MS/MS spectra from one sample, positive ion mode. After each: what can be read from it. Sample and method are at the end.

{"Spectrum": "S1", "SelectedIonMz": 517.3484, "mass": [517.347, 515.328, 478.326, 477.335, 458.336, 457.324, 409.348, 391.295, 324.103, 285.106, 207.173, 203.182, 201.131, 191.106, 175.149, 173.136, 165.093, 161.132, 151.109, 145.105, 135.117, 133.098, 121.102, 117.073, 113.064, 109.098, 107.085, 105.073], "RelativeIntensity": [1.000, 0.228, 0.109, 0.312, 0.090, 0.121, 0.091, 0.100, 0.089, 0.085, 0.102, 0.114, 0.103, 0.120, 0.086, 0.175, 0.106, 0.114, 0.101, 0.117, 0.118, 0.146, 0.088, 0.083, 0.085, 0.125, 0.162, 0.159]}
Tentative composition C29H50NaO6+. Retention time: 419 s.

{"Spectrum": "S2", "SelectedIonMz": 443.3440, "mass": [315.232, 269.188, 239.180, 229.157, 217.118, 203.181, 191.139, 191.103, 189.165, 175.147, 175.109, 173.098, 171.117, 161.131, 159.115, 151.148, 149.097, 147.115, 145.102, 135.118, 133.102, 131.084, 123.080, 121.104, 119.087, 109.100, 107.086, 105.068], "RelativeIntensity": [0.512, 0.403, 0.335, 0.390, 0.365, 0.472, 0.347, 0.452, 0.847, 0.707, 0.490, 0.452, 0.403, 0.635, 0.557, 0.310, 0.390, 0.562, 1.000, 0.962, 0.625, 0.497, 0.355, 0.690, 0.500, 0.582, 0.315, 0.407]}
Small ions: 171.117 C13H15+, 151.148 C11H19+, 107.086 C8H11+. No confident formula. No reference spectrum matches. Retention time: 423 s.

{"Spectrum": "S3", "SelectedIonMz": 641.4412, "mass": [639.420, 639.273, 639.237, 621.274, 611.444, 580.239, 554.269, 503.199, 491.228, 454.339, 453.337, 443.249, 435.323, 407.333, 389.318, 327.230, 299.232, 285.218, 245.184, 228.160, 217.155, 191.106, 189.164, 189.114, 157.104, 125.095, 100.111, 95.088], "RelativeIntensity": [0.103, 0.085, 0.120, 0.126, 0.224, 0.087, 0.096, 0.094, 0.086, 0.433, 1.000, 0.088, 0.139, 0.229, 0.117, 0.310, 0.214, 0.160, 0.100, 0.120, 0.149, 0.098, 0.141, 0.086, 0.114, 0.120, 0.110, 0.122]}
Composition C39H61O7+; not identified further. A better scan would help confirm this. Retention time: 424 s.

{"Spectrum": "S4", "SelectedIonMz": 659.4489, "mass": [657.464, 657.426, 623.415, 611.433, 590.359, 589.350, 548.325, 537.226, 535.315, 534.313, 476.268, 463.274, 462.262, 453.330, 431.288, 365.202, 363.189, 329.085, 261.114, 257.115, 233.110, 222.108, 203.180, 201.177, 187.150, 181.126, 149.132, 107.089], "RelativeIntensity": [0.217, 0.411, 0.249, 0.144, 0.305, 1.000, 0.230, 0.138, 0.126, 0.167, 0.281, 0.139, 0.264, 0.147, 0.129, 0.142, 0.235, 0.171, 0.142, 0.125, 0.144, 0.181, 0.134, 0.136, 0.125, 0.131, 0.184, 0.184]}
Small ions: 149.132 C11H17+. No confident formula. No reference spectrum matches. Retention time: 425 s.

{"Spectrum": "S5", "SelectedIonMz": 457.3310, "mass": [203.180, 201.127, 199.147, 189.163, 187.147, 177.164, 175.147, 173.131, 169.101, 161.132, 159.117, 153.056, 149.132, 147.118, 145.101, 143.085, 137.134, 135.117, 135.044, 133.101, 123.118, 121.102, 119.085, 109.101, 109.066, 107.087, 105.072, 95.086], "RelativeIntensity": [0.213, 0.221, 0.214, 0.289, 0.187, 0.257, 0.278, 0.378, 0.166, 0.350, 0.365, 0.199, 0.442, 0.751, 0.356, 0.172, 0.202, 0.509, 1.000, 0.305, 0.229, 0.285, 0.405, 0.566, 0.455, 0.366, 0.423, 0.285], "label": ["C15H23+", "C14H17O+", "", "C14H21+", "C14H19+", "C13H21+", "C13H19+", "C13H17+", "C13H13+", "C12H17+", "C12H15+", "", "C11H17+", "C11H15+", "C11H13+", "C11H11+", "", "C10H15+", "C8H7O2+", "", "", "C9H13+", "C9H11+", "C8H13+", "", "", "", "C7H11+"]}
Composition C29H45O4+; not identified further. A better scan would help confirm this. Retention time: 426 s.

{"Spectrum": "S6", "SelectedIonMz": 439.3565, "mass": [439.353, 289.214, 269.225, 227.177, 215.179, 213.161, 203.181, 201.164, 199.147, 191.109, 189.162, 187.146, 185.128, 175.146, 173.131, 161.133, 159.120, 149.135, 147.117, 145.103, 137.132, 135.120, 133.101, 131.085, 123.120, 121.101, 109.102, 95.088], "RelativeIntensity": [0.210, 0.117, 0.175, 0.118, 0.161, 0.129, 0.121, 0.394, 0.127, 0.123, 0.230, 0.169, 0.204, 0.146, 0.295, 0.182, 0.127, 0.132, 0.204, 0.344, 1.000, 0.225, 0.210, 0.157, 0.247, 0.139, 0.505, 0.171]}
Composition C30H47O2+; not identified further. Retention time: 428 s.

{"Spectrum": "S7", "SelectedIonMz": 669.2915, "mass": [669.289, 667.428, 667.282, 653.289, 652.287, 651.282, 633.268, 622.026, 602.245, 601.249, 593.264, 592.265, 591.255, 574.265, 573.257, 479.329, 417.314, 229.118, 228.136, 223.175, 201.163, 181.124, 177.170, 175.116, 163.149, 159.116, 149.133, 123.081], "RelativeIntensity": [0.475, 0.112, 0.074, 0.110, 0.491, 1.000, 0.239, 0.917, 0.129, 0.213, 0.125, 0.265, 0.226, 0.096, 0.254, 0.080, 0.106, 0.122, 0.091, 0.074, 0.079, 0.094, 0.087, 0.077, 0.078, 0.088, 0.102, 0.144], "label": ["", "", "", "", "", "C37H39N4O7+ loss of H2O", "C37H37N4O6+ loss of 2 H2O", "", "", "", "C36H37N2O6+ loss of CH4N2O2", "C32H38N3O8+ loss of C5H3N", "C32H37N3O8+•", "", "C33H37N2O7+ loss of C4H4N2O", "", "", "C10H17N2O4+", "", "", "C15H21+", "", "C7H21N4O+", "", "", "", "C11H17+", "C8H11O+"]}
Tentative composition C37H41N4O8+. Retention time: 429 s.

{"Spectrum": "S8", "SelectedIonMz": 377.3195, "mass": [377.320, 253.195, 252.187, 251.182, 237.160, 212.151, 211.149, 197.133, 183.116, 171.117, 160.121, 159.117, 158.105, 157.102, 149.132, 142.078, 107.086, 95.088], "RelativeIntensity": [0.506, 0.061, 0.080, 0.064, 0.055, 0.044, 0.048, 0.074, 0.055, 0.092, 0.066, 0.518, 0.113, 1.000, 0.092, 0.081, 0.059, 0.052], "label": ["C28H41+ precursor", "C19H25+", "", "", "", "", "", "C15H17+", "C14H15+", "C13H15+", "", "C12H15+", "", "C12H13+", "C11H17+", "", "C8H11+", ""]}
Tentative composition C28H41+. Retention time: 431 s.

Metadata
Sample origin: Atta texana
Instrument: maXis
Material: fungus garden
Method: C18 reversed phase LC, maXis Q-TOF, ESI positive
Setting: fungus garden layer D
Extract: dichloromethane-methanol (2:1)
Project: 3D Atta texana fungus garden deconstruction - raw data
Tags: Atta texana, Fungus-growing Atta texana
